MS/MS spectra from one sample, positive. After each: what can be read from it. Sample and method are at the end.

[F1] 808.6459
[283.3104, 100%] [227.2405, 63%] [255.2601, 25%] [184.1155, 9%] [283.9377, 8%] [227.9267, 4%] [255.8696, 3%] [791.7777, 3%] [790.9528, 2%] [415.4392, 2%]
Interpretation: Composition C44H90NO11+; not identified further. This scan alone may not settle the call. Much of the strong signal is not assigned to this ion. Retention time: 52.2 min.

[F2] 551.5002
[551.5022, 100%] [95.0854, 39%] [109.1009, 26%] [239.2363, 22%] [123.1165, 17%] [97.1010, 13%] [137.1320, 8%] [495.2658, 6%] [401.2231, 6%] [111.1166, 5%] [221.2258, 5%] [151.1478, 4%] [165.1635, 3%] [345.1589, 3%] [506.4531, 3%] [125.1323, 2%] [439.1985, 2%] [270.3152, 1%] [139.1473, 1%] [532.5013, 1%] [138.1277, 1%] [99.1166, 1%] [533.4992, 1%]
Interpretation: Composition C35H67O4+; not identified further. Retention time: 52.3 min.
Annotated peaks: 95.0854 = C7H11+ | 97.1010 = C7H13+ | 109.1009 = C8H13+ | 111.1166 = C8H15+ | 123.1165 = C9H15+ | 125.1323 = C9H17+ | 137.1320 = C10H17+ | 151.1478 = C11H19+ | 165.1635 = C12H21+ | 221.2258 = C16H29+ | 239.2363 = C16H31O+ | 551.5022 = C35H67O4+ precursor

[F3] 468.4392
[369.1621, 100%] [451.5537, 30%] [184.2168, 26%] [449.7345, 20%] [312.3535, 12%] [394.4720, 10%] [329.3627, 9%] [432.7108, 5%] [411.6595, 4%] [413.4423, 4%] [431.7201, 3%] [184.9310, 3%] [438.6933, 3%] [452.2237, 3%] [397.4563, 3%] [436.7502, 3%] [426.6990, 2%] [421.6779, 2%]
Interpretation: Composition C29H58NO3+; not identified further. This scan alone may not settle the call. Much of the strong signal is not assigned to this ion. Retention time: 52.4 min.

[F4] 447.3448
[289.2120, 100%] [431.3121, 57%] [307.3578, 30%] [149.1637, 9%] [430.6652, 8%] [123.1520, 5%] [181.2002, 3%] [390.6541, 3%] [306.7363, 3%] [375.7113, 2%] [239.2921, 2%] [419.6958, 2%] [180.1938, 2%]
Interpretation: Ion formula probably C28H47O4+. Much of the strong signal is not assigned to this ion. Retention time: 52.4 min.

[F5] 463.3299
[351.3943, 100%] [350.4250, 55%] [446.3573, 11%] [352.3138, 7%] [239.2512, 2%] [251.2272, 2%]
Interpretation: Composition C30H43N2O2+; not identified further. This scan alone may not settle the call. Retention time: 52.5 min.

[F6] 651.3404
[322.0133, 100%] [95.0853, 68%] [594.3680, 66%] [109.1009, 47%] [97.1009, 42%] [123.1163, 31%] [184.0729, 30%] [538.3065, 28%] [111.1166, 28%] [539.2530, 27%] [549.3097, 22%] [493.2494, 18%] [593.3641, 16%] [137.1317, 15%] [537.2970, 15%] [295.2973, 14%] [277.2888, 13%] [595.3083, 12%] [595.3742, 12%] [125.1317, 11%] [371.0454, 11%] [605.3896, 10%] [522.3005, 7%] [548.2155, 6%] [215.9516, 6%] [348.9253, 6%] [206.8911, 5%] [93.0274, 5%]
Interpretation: Low-mass fragments fit 137.1317 C10H17+, 125.1317 C9H17+, 123.1163 C9H15+, 111.1166 C8H15+, 109.1009 C8H13+, 97.1009 C7H13+, 95.0853 C7H11+. Retention time: 52.7 min.

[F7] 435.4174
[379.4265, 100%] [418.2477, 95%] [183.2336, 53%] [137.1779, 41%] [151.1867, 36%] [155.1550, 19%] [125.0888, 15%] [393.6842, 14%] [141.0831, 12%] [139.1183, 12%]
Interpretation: Composition C29H55O2+; not identified further. This scan alone may not settle the call. Much of the strong signal is not assigned to this ion. Retention time: 52.9 min.

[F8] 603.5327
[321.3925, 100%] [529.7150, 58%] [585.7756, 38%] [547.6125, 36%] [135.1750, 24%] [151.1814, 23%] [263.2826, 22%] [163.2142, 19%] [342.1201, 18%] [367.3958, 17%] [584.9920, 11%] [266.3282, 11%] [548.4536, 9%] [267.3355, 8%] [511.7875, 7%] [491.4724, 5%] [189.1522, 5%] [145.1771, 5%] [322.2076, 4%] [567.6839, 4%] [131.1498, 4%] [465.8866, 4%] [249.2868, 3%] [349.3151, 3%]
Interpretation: Ion formula probably C39H71O4+. Retention time: 53.2 min.

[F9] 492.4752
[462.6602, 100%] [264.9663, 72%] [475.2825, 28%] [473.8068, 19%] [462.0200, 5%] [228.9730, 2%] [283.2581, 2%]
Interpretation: Composition C32H62NO2+; not identified further. This scan alone may not settle the call. Much of the strong signal is not assigned to this ion. Retention time: 53.2 min.

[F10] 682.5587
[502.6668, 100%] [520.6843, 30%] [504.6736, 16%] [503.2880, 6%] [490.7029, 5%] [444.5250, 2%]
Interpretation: Composition C40H76NO7+; not identified further. This scan alone may not settle the call. Much of the strong signal is not assigned to this ion. Retention time: 53.3 min.

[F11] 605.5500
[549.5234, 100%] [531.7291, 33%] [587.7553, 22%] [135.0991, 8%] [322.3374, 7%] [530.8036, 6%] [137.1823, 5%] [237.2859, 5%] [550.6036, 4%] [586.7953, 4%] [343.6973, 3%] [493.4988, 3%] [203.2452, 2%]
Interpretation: Ion C39H73O4+, likely [M+H-H2O]+ of C39H74O5; structure open. Likely class: Glycerolipids. This scan alone may not settle the call. Retention time: 53.5 min.
Annotated peaks: 549.5234 = C36H69O3+ loss of C3H4O

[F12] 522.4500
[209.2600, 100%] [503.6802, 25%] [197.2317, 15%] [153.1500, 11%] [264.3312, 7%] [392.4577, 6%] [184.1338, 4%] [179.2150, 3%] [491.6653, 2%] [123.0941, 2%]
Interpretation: Composition C32H60NO4+; not identified further. This scan alone may not settle the call. Much of the strong signal is not assigned to this ion. Retention time: 53.6 min.

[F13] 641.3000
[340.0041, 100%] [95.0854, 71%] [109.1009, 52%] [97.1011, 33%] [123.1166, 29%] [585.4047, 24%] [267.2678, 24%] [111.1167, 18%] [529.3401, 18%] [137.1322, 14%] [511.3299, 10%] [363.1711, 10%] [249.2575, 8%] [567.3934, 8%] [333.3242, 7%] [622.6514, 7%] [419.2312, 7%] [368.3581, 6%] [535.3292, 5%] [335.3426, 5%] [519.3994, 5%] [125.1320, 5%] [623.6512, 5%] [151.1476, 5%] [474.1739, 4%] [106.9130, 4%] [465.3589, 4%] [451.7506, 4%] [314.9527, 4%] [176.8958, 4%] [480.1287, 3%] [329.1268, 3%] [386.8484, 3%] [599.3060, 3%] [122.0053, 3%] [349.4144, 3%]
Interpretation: Low-mass fragments fit 137.1322 C10H17+, 125.1320 C9H17+, 123.1166 C9H15+, 111.1167 C8H15+, 109.1009 C8H13+, 97.1011 C7H13+, 95.0854 C7H11+. Retention time: 53.8 min.

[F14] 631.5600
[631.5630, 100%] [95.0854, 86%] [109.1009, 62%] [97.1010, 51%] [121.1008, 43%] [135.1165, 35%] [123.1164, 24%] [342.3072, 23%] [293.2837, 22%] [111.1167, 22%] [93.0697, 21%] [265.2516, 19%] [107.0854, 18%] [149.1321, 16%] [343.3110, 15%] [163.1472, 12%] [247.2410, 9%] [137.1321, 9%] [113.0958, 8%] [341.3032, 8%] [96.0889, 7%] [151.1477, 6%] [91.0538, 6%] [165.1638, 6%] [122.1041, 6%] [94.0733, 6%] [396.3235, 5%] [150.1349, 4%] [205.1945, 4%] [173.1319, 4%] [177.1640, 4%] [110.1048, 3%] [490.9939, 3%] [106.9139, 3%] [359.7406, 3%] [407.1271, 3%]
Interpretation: Ion formula probably C41H75O4+. Retention time: 53.9 min.
Annotated peaks: 91.0538 = C7H7+ | 93.0697 = C7H9+ | 95.0854 = C7H11+ | 97.1010 = C7H13+ | 107.0854 = C8H11+ | 109.1009 = C8H13+ | 111.1167 = C8H15+ | 113.0958 = C7H13O+ | 121.1008 = C9H13+ | 123.1164 = C9H15+ | 135.1165 = C10H15+ | 137.1321 = C10H17+ | 149.1321 = C11H17+ | 151.1477 = C11H19+ | 163.1472 = C12H19+ | 165.1638 = C12H21+ | 173.1319 = C13H17+ | 177.1640 = C13H21+ | 205.1945 = C15H25+ | 247.2410 = C18H31+ | 265.2516 = C18H33O+ | 293.2837 = C20H37O+ | 341.3032 = C21H41O3+ | 631.5630 = C41H75O4+ precursor

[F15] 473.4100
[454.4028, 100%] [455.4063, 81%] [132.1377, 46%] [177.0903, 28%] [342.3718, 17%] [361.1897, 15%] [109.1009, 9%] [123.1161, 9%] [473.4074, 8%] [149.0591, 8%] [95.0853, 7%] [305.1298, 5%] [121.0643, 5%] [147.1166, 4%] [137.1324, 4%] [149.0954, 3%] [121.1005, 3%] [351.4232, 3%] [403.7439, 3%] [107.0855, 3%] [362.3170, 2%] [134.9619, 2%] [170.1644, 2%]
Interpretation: Low-mass fragments fit 132.1377 C7H18NO+, 123.1161 C9H15+, 109.1009 C8H13+, 95.0853 C7H11+. Retention time: 54.3 min.

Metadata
Source: Homo sapiens
Acquired on: LTQ Orbitrap Velos
Preparation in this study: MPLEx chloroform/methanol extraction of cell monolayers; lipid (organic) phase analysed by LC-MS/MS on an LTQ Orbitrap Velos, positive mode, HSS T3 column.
Treatment: mock infection
Material: primary human airway epithelial cells
Method: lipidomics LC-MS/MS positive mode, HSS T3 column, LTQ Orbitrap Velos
Time: 0 h
Dataset: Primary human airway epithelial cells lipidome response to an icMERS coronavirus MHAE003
